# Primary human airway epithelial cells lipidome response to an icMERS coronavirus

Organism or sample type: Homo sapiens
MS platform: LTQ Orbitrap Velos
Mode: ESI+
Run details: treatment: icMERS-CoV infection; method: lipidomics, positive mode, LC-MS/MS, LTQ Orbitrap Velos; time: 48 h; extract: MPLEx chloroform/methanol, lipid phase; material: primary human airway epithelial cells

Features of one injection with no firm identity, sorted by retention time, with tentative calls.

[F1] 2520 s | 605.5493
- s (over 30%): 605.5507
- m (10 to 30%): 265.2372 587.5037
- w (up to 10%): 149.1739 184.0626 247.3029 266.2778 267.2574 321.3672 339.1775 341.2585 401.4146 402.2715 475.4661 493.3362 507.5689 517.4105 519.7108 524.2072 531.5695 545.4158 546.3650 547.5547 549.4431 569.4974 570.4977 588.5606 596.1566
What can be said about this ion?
Ion formula C39H73O4+; adduct and structure open. A better scan would help confirm this.

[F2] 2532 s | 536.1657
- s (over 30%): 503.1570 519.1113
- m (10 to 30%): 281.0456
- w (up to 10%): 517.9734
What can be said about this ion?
Likely siloxane background ion. A better scan would help confirm this.

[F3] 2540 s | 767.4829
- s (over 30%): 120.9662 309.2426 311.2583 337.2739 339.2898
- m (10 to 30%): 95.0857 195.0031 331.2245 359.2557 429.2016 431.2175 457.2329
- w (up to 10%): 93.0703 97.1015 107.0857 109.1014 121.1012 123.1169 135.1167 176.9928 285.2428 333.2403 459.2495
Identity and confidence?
Tentative composition C40H73NaO10P+.
Fragment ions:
- 457.2329: C21H39NaO7P+
- 431.2175: C19H37NaO7P+
- 429.2016: C19H35NaO7P+
- 359.2557: C21H36NaO3+
- 339.2898: C21H39O3+
- 337.2739: C21H37O3+
- 333.2403: C19H34NaO3+
- 331.2245: C19H32NaO3+
- 311.2583: C19H35O3+
- 309.2426: C19H33O3+
- 285.2428: C17H33O3+
- 195.0031: C3H9NaO6P+
- 176.9928: C3H7NaO5P+
- 135.1167: C10H15+
- 123.1169: C9H15+
- 121.1012: C9H13+
- 109.1014: C8H13+
- 107.0857: C8H11+
- 97.1015: C7H13+
- 95.0857: C7H11+
- 93.0703: C7H9+

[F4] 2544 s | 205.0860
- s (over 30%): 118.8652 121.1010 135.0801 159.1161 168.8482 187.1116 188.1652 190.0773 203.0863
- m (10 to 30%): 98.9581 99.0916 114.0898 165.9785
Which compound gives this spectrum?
Tentative composition C12H13O3+. A better scan would help confirm this.

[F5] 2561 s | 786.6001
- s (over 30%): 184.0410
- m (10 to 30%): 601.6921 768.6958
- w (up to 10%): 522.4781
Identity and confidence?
Tentative composition C44H85NO8P+.

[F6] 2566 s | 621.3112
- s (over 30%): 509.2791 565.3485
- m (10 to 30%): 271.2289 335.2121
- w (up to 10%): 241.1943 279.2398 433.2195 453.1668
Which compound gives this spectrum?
Ion formula C33H51O7P2+; adduct and structure open. A better scan would help confirm this.

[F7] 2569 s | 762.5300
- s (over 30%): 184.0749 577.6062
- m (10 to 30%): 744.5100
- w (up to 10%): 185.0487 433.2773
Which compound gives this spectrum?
Tentative composition C40H77NO10P+. Much of the strong signal is not assigned to this ion.

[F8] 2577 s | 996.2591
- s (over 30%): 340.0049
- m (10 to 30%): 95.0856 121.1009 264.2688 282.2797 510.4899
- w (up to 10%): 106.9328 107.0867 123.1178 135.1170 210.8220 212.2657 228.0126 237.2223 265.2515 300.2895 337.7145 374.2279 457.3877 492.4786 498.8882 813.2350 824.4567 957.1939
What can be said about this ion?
Small ions: 135.1170 C10H15+, 123.1178 C9H15+, 121.1009 C9H13+, 95.0856 C7H11+.

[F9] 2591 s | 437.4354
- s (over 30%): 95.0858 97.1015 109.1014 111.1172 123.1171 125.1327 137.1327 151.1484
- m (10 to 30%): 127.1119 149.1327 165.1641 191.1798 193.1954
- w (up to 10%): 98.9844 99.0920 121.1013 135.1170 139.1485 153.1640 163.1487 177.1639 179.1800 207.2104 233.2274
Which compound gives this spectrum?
C29H57O2+; most likely C29H56O2 as [M+H]+. No structure assigned.
Fragment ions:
- 233.2274: C17H29+
- 207.2104: C15H27+
- 193.1954: C14H25+
- 191.1798: C14H23+
- 179.1800: C13H23+
- 177.1639: C13H21+
- 165.1641: C12H21+
- 163.1487: C12H19+
- 153.1640: C11H21+
- 151.1484: C11H19+
- 149.1327: C11H17+
- 139.1485: C10H19+
- 137.1327: C10H17+
- 135.1170: C10H15+
- 127.1119: C8H15O+
- 125.1327: C9H17+
- 123.1171: C9H15+
- 121.1013: C9H13+
- 111.1172: C8H15+
- 109.1014: C8H13+
- 97.1015: C7H13+
- 95.0858: C7H11+

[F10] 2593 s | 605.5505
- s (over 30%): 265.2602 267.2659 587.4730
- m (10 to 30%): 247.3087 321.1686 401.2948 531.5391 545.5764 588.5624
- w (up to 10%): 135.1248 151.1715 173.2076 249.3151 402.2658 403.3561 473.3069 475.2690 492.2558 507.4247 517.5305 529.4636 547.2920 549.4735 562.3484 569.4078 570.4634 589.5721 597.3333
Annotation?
Ion formula C39H73O4+; adduct and structure open. A better scan would help confirm this.

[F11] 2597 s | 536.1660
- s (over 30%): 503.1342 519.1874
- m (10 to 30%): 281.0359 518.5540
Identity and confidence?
Likely siloxane background ion. A better scan would help confirm this.

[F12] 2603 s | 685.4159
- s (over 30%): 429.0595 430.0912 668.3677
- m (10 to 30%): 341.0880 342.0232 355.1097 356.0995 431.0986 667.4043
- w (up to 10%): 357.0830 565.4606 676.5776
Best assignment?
Likely siloxane background ion. A better scan would help confirm this.

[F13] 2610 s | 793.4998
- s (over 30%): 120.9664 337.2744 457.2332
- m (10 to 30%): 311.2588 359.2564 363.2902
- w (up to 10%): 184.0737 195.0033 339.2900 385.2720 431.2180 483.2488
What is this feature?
Tentative composition C42H75NaO10P+.
Fragment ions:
- 457.2332: C21H39NaO7P+
- 363.2902: C23H39O3+
- 359.2564: C21H36NaO3+
- 339.2900: C21H39O3+
- 337.2744: C21H37O3+
- 311.2588: C19H35O3+
- 195.0033: C3H9NaO6P+

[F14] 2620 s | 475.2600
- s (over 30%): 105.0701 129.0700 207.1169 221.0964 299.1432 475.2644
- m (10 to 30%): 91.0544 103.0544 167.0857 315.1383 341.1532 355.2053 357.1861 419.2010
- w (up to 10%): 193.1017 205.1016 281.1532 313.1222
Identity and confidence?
Small ions: 129.0700 C10H9+, 105.0701 C8H9+, 103.0544 C8H7+, 91.0544 C7H7+. Often a marker: 91.0544 (benzyl or tropylium); isomers are possible. Tentative formulas, best first: C29H35N2O4+ 0.31.

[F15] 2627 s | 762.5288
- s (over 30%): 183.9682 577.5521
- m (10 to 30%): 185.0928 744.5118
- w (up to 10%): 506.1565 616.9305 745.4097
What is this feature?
Tentative composition C40H77NO10P+. A better scan would help confirm this.

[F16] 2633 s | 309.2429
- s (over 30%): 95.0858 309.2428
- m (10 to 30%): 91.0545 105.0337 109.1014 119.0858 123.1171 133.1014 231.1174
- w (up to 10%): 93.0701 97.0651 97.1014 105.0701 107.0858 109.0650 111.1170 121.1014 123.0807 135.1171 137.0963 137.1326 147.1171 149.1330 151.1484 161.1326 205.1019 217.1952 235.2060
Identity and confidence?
Tentatively the lipid MG 16:2 (C19H34O4, [M+H-H2O]+).
Fragment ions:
- 309.2428: C19H33O3+ (precursor)
- 235.2060: C16H27O+ (C3H6O2 lost)
- 217.1952: C16H25+ (C3H8O3 lost)
- 161.1326: C12H17+
- 151.1484: C11H19+
- 149.1330: C11H17+
- 147.1171: C11H15+
- 137.1326: C10H17+
- 137.0963: C9H13O+
- 135.1171: C10H15+
- 133.1014: C10H13+
- 123.1171: C9H15+
- 123.0807: C8H11O+
- 121.1014: C9H13+
- 119.0858: C9H11+
- 111.1170: C8H15+
- 109.1014: C8H13+
- 109.0650: C7H9O+
- 107.0858: C8H11+
- 105.0701: C8H9+
- 105.0337: C7H5O+
- 97.1014: C7H13+
- 97.0651: C6H9O+
- 95.0858: C7H11+
- 93.0701: C7H9+
- 91.0545: C7H7+

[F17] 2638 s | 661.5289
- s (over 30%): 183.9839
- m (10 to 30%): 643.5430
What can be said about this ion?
Likely inorganic or metal-containing ion.

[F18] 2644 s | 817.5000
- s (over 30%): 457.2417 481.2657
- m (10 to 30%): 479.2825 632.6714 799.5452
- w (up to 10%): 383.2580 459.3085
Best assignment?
Tentative composition C44H75NaO10P+. A better scan would help confirm this.

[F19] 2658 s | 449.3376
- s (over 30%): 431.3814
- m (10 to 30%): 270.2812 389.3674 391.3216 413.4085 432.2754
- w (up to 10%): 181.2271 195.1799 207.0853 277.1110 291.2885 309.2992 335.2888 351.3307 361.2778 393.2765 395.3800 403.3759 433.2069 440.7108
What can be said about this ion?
Tentative composition C26H45N2O4+. A better scan would help confirm this.
